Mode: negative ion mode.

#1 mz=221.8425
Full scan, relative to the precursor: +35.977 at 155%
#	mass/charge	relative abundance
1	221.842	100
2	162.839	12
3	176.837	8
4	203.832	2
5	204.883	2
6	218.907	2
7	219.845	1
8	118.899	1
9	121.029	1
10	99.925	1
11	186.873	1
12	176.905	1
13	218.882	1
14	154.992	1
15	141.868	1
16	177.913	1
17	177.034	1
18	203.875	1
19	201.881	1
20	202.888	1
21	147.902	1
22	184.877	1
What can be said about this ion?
Likely inorganic or metal-containing ion. Confidence 0.80. Observed at 943 s.

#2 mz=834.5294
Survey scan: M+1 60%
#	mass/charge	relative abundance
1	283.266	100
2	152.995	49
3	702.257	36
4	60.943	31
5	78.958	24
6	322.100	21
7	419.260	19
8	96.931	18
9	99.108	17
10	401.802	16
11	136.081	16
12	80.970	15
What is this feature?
Ion C46H77NO10P-, likely [M-H]- of C46H78NO10P; structure open. Observed at 974 s.

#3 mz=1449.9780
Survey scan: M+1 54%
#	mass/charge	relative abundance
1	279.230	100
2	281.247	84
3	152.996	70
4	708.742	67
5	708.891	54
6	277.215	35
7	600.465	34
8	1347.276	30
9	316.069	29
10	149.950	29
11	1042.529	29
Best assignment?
Tentative composition C81H143O17P2-. A better scan would help confirm this. Observed at 959 s.

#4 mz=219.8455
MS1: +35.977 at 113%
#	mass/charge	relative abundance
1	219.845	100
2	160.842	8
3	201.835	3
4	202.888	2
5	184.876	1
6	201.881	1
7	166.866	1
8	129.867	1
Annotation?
Likely inorganic or metal-containing ion. Confidence 0.80. Observed at 920 s.

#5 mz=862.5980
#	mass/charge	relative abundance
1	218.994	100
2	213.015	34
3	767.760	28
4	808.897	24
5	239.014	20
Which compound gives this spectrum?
Tentative composition C49H85NO9P-. The spectrum may be mixed. Observed at 906 s.

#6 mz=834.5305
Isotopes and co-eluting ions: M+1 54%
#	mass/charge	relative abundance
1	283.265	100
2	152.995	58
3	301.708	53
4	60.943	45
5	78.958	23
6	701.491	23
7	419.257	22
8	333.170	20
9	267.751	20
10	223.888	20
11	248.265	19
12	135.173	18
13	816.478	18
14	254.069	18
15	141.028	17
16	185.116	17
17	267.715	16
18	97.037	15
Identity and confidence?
Probably PS 40:6, C46H78NO10P, as [M-H]-. Observed at 900 s.

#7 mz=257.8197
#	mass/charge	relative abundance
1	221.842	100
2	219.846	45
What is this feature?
Likely inorganic or metal-containing ion. A better scan would help confirm this. Confidence 0.78. Observed at 921 s.

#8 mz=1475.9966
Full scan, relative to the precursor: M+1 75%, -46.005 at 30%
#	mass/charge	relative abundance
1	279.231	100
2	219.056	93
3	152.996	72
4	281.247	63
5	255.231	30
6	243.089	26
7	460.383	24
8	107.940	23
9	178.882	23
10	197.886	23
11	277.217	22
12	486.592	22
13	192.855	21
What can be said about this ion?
Tentative composition C83H145O17P2-. Observed at 912 s.

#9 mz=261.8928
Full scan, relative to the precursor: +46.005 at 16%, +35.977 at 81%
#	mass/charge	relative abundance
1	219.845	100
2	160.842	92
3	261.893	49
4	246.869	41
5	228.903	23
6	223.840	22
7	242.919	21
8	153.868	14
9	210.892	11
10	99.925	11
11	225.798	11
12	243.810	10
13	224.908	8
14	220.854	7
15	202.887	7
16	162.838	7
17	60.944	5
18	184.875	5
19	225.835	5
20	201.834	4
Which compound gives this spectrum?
Likely inorganic or metal-containing ion. Confidence 0.80. Observed at 1052 s.

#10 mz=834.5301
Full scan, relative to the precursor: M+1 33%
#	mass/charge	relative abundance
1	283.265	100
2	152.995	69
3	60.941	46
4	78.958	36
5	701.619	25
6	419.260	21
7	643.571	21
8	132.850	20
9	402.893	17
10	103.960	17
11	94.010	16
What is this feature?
Tentative composition C46H77NO10P-. Observed at 1014 s.

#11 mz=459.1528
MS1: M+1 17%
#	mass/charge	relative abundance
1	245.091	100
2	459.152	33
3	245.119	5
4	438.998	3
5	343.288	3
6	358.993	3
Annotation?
Formula candidates: C21H23N4O8- (score 0.37, explains 64%). Observed at 912 s.

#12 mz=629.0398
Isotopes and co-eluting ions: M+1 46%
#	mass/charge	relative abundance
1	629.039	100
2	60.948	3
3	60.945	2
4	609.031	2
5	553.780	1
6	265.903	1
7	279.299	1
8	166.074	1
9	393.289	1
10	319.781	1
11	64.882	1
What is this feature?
Likely inorganic or metal-containing ion. Confidence 0.65. Observed at 915 s.

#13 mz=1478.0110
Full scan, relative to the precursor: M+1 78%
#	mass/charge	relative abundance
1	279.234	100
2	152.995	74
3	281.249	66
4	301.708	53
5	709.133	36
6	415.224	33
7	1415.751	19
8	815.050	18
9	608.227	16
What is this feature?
Tentative composition C83H145O17P2-. The selected precursor is its M+2 isotope peak. Observed at 898 s.

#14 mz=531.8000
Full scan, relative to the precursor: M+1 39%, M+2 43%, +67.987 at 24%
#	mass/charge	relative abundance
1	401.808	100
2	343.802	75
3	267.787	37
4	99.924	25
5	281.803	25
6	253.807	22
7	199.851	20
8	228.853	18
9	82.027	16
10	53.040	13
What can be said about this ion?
Likely inorganic or metal-containing ion. Confidence 0.80. Observed at 950 s.

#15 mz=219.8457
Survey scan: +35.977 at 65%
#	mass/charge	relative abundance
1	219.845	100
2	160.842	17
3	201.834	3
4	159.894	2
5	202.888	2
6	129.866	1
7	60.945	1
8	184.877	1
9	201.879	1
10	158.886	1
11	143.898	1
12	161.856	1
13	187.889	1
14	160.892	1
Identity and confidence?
Likely inorganic or metal-containing ion. Confidence 0.80. Observed at 975 s.

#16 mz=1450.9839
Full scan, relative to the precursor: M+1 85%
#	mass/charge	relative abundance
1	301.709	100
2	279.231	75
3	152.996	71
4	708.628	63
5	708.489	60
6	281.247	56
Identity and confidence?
Tentative composition C81H143O17P2-. The selected precursor is its M+1 isotope peak. Observed at 949 s.

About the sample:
Organism: Danio rerio
MS platform: Thermo Q Exactive HF-X Orbitrap
Study design: Lipidomics of skeletal muscle from zebrafish lacking Tango2, a gene mutated in human episodic rhabdomyolysis, compared with wild-type siblings. The study asks how Tango2 deficiency alters glycerolipid composition at the basal state.
Method: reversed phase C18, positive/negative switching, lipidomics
Time: 4 weeks
Genotype: wild type
Material: muscle
Sample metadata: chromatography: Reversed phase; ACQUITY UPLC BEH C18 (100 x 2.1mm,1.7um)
Study: Lipidomics of Tango2 Deficient and Wildtype Zebrafish Muscle Tissue
